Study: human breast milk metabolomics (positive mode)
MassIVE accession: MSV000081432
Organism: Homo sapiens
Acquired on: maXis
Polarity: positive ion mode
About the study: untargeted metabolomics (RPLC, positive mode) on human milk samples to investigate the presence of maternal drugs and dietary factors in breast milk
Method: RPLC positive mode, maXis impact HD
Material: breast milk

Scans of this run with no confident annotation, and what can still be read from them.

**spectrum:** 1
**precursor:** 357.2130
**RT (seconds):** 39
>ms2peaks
84.0814[1133] [C5H10N+]
91.0394[1357] [C3H7O3+]
97.0271[1677]
127.0394[1103] [C6H7O3+]
129.1026[9999] [C6H13N2O+]
139.0858[898] [C7H11N2O+]
145.0502[1390]
195.1116[1022] [C10H15N2O2+]
240.1347[2488] [C11H18N3O3+]
258.1455[1243] [C11H20N3O4+ (loss of C5H9NO)]
Result: The ion is C16H29N4O5+. This scan alone may not settle the call.
Ranked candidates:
Glu-Lys-Val, CC(C)C(NC(=O)C(CCCCN)NC(=O)C(N)CCC(=O)O)C(=O)O as [M+H-H2O]+ (0.16)
CC(C)C(NC(=O)C(CCCCN)NC(=O)C1CCC(=O)N1)C(=O)O as [M+H]+ (in silico) (0.10)
other (0.74)

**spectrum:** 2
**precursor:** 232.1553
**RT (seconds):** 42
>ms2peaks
84.0813[1072] [C5H10N+]
85.0288[9999] [C4H5O2+]
86.0331[576]
119.0247[404]
129.0816[460]
144.1019[1988] [C7H14NO2+ (loss of C4H8O2)]
145.1049[420]
173.0786[680]
201.0128[368]
232.1537[1972] [precursor]
Result: The ion is C11H22NO4+. This scan alone may not settle the call.

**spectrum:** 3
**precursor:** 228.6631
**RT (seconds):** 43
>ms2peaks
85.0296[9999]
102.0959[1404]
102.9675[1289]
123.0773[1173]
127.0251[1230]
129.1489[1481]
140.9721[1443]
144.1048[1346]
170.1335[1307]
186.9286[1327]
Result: No formula scored well. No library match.

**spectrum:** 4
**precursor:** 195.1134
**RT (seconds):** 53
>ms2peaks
93.0345[1350] [C6H5O+]
97.0284[1730] [C5H5O2+ (loss of C5H10N2)]
98.0601[6254] [C5H8NO+ (loss of C5H7NO)]
103.0562[1293]
111.0448[1330] [C6H7O2+ (loss of C4H8N2)]
121.0283[9999] [C7H5O2+ (loss of C3H10N2)]
131.0170[1463]
140.0463[2680]
176.9322[1616]
195.1127[2472] [precursor]
Result: Best ion formula, uncertain: C10H15N2O2+.

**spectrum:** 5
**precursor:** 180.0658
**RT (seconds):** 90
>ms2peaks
77.0397[1774] [C6H5+]
78.0393[640]
80.9316[559]
98.9370[526]
105.0330[9999] [C7H5O+ (loss of C2H5NO2)]
106.0360[1952]
110.9553[615]
113.0507[656]
124.9744[559]
142.9829[550]
Result: The ion is C9H10NO3+. This scan alone may not settle the call.

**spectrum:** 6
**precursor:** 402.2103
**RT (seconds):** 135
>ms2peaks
99.0433[562] [C5H7O2+]
123.1151[1354]
145.0509[3742] [C6H9O4+]
162.0701[651]
190.0971[599]
202.1071[9999] [C9H16NO4+]
203.1133[1205]
228.1217[1102] [C11H18NO4+]
234.0059[577]
402.2070[1317]
Result: Likely formula C19H31NO8 ([M+H]+, ion C19H32NO8+). Class: Carboxylic acids and derivatives. This scan alone may not settle the call.
Ranked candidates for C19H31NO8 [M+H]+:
CC1(C)CC(OC(=O)CCC(=O)O)CC(C)(C)N1CCOC(=O)CCC(=O)O (in silico) (0.20)
other (0.80)

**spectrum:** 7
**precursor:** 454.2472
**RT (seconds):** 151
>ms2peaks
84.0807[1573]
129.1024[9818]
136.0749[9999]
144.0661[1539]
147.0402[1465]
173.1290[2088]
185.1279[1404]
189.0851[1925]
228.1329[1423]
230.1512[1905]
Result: By mass alone: 84.0807 C5H10N+. No formula scored well. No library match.

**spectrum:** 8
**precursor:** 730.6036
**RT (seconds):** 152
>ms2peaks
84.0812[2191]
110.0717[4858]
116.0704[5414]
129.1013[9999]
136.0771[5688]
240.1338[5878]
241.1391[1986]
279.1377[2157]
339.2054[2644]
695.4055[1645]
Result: By mass alone: 116.0704 C5H10NO2+, 84.0812 C5H10N+. No formula scored well. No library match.

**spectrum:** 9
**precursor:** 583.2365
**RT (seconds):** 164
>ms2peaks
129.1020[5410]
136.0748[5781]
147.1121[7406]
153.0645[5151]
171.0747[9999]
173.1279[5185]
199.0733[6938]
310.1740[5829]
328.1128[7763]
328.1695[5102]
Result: By mass alone: 147.1121 C6H15N2O2+. No formula scored well. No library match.

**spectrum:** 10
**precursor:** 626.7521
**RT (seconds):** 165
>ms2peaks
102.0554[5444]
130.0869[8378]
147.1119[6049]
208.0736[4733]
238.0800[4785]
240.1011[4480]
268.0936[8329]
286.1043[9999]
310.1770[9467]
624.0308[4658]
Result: By mass alone: 147.1119 C6H15N2O2+, 102.0554 C4H8NO2+. No formula scored well. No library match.

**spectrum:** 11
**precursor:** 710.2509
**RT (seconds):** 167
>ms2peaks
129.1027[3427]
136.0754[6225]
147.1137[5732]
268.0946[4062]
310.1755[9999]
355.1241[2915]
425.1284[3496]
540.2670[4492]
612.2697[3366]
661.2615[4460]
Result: Precursor loses H3PO4 to 612.2697. No formula scored well. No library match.

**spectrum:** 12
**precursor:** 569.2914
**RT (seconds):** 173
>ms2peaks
101.0704[4255] [C4H9N2O+]
185.0913[4238]
214.1521[3164]
226.1151[2109] [C5H16N5O5+]
306.1028[2656]
323.1348[2561]
341.1452[9999]
342.1425[2505] [C13H20N5O6+]
426.2377[2053]
454.2293[4218] [C20H32N5O7+]
Result: Likely formula C25H40N6O9 ([M+H]+, ion C25H41N6O9+). This scan alone may not settle the call.
Ranked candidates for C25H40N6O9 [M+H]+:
CCC(C)C(NC(=O)C(CCC(N)=O)NC(=O)C1CCCN1C(=O)C(N)CC(=O)O)C(=O)N1CCCC1C(=O)O (in silico) (0.10)
CC(C)CC(NC(=O)C(CCC(N)=O)NC(=O)C1CCCN1C(=O)C(N)CC(=O)O)C(=O)N1CCCC1C(=O)O (in silico) (0.07)
other (0.83)

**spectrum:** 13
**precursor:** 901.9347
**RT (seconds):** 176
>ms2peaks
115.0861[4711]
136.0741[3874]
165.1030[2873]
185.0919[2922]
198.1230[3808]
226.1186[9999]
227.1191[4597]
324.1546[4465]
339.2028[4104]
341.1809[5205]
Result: By mass alone: 115.0861 C5H11N2O+. No formula scored well. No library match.

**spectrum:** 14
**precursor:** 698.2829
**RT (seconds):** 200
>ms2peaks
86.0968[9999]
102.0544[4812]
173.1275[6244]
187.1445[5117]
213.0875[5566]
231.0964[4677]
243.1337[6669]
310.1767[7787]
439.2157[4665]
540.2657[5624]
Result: By mass alone: 102.0544 C4H8NO2+, 86.0968 C5H12N+. No formula scored well. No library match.

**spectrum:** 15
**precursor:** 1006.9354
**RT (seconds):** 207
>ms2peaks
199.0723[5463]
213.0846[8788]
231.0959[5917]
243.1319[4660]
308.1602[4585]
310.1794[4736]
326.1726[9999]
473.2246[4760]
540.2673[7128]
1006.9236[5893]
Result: No formula scored well. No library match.
